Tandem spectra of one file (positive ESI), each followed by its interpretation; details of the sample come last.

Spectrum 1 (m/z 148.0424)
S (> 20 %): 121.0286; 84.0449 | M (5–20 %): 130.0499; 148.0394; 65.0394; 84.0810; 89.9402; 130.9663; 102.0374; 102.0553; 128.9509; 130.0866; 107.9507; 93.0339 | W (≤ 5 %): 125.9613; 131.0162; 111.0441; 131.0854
By mass alone: 102.0553 C4H8NO2+, 84.0810 C5H10N+, 84.0449 C4H6NO+. The spectrum may be mixed. It comes off at 2.4 min. CE 30.

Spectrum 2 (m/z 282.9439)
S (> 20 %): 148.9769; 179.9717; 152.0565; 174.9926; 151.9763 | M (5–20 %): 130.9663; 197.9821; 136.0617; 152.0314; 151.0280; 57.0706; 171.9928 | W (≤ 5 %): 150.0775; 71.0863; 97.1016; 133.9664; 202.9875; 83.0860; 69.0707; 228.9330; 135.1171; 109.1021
Reads as iron adduct ion (FeC5H9NO7S+). It comes off at 2.4 min. CE 30.

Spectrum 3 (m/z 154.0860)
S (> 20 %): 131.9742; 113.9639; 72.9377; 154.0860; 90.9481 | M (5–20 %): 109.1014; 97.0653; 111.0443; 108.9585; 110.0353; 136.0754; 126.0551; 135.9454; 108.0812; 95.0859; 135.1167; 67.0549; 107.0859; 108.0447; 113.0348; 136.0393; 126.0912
Ion formula probably C8H12NO2+. Much of the strong signal is not assigned to this ion. The spectrum may be mixed. It comes off at 2.4 min. CE 30.

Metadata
Species: Mus musculus
Instrument: Thermo Q Exactive Orbitrap
Treatment: sham surgery
Strain: C57BL/6
Material: kidney
Method: positive mode
Time: day 21 after surgery
Study: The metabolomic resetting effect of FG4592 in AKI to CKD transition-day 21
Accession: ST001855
